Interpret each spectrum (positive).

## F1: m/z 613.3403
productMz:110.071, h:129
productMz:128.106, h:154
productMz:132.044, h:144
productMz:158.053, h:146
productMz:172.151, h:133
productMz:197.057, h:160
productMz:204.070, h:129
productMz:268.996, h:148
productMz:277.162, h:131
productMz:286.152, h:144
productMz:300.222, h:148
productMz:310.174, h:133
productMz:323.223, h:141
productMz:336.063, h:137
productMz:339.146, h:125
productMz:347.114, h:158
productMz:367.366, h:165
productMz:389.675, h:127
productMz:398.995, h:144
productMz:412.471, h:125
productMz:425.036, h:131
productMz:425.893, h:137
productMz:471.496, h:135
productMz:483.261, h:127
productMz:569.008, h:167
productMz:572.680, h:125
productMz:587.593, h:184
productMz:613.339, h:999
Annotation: Best ion formula, uncertain: C26H54NaO14+. This ion alone may not settle the call. Some main peaks are unassigned, so the spectrum may be mixed. tR 1.5 min.

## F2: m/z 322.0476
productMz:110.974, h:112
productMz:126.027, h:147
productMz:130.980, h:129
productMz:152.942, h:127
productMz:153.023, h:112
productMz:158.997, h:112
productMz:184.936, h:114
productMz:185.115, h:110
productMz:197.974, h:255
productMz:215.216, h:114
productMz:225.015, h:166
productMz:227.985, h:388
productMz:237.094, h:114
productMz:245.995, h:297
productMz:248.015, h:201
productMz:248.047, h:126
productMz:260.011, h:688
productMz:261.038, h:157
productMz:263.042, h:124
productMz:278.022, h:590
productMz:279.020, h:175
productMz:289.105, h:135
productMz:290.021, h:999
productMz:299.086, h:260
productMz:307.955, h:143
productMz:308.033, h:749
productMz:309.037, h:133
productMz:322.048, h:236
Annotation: Mass differences fit CH4O to 290.021, C2H2O3 to 248.047. Ranked ion formulas (unconfirmed): C13H12N3O5S+ 0.12. tR 1.6 min.

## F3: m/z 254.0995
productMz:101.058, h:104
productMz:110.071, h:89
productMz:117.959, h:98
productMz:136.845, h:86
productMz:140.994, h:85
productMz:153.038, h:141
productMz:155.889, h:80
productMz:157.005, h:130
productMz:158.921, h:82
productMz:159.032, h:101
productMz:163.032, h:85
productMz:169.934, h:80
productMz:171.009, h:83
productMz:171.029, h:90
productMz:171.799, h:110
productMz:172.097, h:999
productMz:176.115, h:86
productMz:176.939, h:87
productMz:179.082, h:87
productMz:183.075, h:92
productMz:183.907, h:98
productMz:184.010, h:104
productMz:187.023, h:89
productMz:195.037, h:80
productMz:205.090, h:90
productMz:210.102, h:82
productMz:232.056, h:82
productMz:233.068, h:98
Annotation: Best ion formula, uncertain: C10H17NNaO5+. tR 1.4 min.
Fragment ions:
  101.058 C5H9O2+
  171.029 C7H7O5+
  172.097 C8H14NO3+
Candidates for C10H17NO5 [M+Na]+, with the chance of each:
  2-[acetyl(2-acetyloxyethyl)amino]ethyl acetate, CC(=O)OCCN(CCOC(C)=O)C(C)=O (38%)
  other (62%)

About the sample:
Mass spectrometer: maXis
Sample: run type: blank
Data set: Cave Bacteria Metabolic Profiling
